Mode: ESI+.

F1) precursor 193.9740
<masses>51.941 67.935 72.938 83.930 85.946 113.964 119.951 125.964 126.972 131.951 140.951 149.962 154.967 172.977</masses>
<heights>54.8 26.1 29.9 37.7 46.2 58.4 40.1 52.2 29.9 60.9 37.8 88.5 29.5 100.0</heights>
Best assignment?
Reads as inorganic or metal-containing ion. Eluted at 310 s.

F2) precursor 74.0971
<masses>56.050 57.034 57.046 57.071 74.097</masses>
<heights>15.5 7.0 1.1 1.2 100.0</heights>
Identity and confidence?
Tentative composition C4H12N+. Eluted at 318 s.

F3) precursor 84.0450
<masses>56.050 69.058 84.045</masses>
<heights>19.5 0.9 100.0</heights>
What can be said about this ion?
Ion C4H6NO+, likely [M+H]+ of C4H5NO; structure open. Eluted at 342 s.
Peaks: 56.050 C3H6N+ (loss of CO) | 84.045 C4H6NO+ precursor

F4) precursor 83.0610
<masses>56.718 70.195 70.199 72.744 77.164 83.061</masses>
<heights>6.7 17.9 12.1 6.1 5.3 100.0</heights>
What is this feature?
Tentative composition C4H7N2+. Possibly formed in the source. Eluted at 358 s.

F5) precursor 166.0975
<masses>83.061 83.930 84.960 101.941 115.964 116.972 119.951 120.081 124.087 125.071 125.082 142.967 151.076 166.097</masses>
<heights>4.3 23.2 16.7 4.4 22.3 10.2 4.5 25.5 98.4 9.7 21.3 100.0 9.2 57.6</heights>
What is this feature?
Tentative composition C8H12N3O+. Eluted at 369 s.

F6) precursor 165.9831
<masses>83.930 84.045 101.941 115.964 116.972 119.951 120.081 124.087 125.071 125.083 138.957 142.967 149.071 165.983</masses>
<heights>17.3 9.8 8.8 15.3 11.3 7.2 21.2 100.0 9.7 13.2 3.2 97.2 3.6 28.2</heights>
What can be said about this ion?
Reads as inorganic or metal-containing ion. Eluted at 376 s.

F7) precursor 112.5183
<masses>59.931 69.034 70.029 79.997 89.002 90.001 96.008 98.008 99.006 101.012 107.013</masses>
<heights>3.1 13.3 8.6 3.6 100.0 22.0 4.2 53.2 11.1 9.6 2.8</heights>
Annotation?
Not annotated. Eluted at 407 s.

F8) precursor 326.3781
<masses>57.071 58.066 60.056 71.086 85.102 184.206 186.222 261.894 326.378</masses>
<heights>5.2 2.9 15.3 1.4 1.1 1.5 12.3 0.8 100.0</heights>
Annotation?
Ion formula C22H48N+; adduct and structure open. Eluted at 422 s.
Peaks: 57.071 C4H9+ | 58.066 C3H8N+ | 71.086 C5H11+ | 85.102 C6H13+ | 184.206 C12H26N+ | 186.222 C12H28N+ | 326.378 C22H48N+ precursor

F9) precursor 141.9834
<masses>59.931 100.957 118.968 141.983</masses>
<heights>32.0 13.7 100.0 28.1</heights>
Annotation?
Reads as inorganic or metal-containing ion. This scan alone may not settle the call. Eluted at 425 s.

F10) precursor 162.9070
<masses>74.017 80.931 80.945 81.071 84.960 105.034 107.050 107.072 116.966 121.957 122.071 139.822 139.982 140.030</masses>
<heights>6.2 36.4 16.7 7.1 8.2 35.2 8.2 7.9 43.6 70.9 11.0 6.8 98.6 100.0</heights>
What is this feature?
Not annotated. Eluted at 451 s.

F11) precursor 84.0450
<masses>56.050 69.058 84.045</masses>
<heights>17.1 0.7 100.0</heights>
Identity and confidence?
Ion C4H6NO+, likely [M+H]+ of C4H5NO; structure open. Eluted at 462 s.
Peaks: 56.050 C3H6N+ (loss of CO) | 84.045 C4H6NO+ precursor

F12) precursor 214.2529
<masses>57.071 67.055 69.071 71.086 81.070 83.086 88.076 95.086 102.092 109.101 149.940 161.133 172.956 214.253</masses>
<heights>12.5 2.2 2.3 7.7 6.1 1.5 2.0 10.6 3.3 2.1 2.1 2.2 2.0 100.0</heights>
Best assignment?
Ion formula C14H32N+; adduct and structure open. Eluted at 500 s.

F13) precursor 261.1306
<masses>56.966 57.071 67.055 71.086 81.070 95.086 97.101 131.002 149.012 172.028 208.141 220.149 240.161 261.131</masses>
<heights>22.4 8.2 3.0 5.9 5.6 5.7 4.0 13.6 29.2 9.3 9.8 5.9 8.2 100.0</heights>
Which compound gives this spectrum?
Ion formula C10H22NaO6+; adduct and structure open. Another ion of the same compound would help confirm this. Eluted at 515 s.

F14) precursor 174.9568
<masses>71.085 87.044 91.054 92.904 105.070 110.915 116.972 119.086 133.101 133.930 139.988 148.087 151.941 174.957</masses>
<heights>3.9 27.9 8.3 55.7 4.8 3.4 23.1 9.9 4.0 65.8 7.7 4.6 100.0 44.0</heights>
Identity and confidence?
Reads as inorganic or metal-containing ion. Eluted at 519 s.

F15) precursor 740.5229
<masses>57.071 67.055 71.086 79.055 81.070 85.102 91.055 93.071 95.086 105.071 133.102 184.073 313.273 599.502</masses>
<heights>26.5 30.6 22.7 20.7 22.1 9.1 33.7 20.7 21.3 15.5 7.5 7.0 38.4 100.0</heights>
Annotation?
Ion formula C41H75NO8P+; adduct and structure open. Eluted at 527 s.
Peaks: 57.071 C4H9+ | 67.055 C5H7+ | 71.086 C5H11+ | 79.055 C6H7+ | 81.070 C6H9+ | 85.102 C6H13+ | 91.055 C7H7+ | 93.071 C7H9+ | 95.086 C7H11+ | 105.071 C8H9+ | 133.102 C10H13+ | 184.073 C5H15NO4P+ | 313.273 C19H37O3+

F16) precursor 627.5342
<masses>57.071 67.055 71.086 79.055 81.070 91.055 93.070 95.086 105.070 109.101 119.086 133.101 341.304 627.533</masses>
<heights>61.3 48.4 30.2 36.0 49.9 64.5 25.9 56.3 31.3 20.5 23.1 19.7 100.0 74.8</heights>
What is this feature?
Tentative composition C41H71O4+. Eluted at 546 s.
Peaks: 57.071 C4H9+ | 67.055 C5H7+ | 71.086 C5H11+ | 79.055 C6H7+ | 81.070 C6H9+ | 91.055 C7H7+ | 93.070 C7H9+ | 95.086 C7H11+ | 105.070 C8H9+ | 109.101 C8H13+ | 119.086 C9H11+ | 133.101 C10H13+ | 341.304 C21H41O3+ | 627.533 C41H71O4+ precursor

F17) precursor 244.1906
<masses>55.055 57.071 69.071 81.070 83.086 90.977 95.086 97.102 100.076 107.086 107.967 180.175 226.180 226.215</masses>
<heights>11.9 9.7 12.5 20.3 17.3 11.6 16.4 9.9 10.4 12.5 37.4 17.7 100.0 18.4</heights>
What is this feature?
Ion C13H26NO3+, likely [M+H]+ of C13H25NO3; structure open. Eluted at 581 s.
Candidates for C13H25NO3 [M+H]+, with the chance of each: CN(C)C(=O)CCCCCCCCCC(=O)O (in silico) 0.09 | N-Undecanoylglycine, CCCCCCCCCCC(=O)NCC(=O)O 0.04 | 12-formamidododecanoic acid, O=CNCCCCCCCCCCCC(=O)O 0.04 | 12-(methylamino)-12-oxododecanoic acid, CNC(=O)CCCCCCCCCCC(=O)O 0.03 | other 0.80
Peaks: 55.055 C4H7+ | 57.071 C4H9+ | 69.071 C5H9+ | 81.070 C6H9+ | 83.086 C6H11+ | 95.086 C7H11+ | 97.102 C7H13+ | 100.076 C5H10NO+ | 107.086 C8H11+ | 180.175 C12H22N+ (loss of CH2O2 + H2O) | 226.180 C13H24NO2+ (loss of H2O)

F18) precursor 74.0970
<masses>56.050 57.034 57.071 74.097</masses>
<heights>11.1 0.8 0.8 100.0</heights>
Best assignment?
Tentative composition C4H12N+. Eluted at 612 s.

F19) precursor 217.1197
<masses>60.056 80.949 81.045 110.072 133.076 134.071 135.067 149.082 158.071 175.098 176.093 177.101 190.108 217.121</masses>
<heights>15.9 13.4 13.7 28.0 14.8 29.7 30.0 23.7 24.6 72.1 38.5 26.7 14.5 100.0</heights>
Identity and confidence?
Tentative composition C10H13N6+. Eluted at 715 s.
Peaks: 81.045 C4H5N2+ | 110.072 C5H8N3+ | 133.076 C8H9N2+ (loss of C2H4N4) | 134.071 C7H8N3+ (loss of C3H5N3) | 135.067 C6H7N4+ (loss of C4H6N2) | 149.082 C7H9N4+ (loss of C3H4N2) | 158.071 C9H8N3+ (loss of CH5N3) | 175.098 C9H11N4+ (loss of CH2N2) | 176.093 C8H10N5+ (loss of C2H3N) | 177.101 C8H11N5+• | 190.108 C9H12N5+ (loss of HCN) | 217.121 C10H13N6+ precursor

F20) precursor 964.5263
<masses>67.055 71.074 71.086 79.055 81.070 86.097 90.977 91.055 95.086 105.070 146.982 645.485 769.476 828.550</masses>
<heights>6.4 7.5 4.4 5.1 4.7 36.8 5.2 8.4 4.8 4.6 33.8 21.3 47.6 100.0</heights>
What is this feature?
Fragments with one fitting formula: 91.055 C7H7+, 86.097 C5H12N+, 79.055 C6H7+, 67.055 C5H7+. Commonly read as 86.097 (leucine or isoleucine immonium), though other structures fit. Eluted at 726 s.

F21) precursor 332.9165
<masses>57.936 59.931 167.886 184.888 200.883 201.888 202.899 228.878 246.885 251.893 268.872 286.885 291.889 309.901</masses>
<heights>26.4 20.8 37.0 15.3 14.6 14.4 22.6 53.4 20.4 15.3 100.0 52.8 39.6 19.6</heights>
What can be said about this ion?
Reads as inorganic or metal-containing ion. Eluted at 729 s.

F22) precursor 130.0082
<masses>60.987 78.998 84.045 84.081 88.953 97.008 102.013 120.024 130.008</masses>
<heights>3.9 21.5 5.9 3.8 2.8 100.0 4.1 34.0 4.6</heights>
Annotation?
Reads as aluminium adduct ion (AlC3H5NO3+). Eluted at 747 s.

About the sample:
MS platform: Q Exactive
Run type: blank
Method: polar C18, positive mode, Q Exactive
Project: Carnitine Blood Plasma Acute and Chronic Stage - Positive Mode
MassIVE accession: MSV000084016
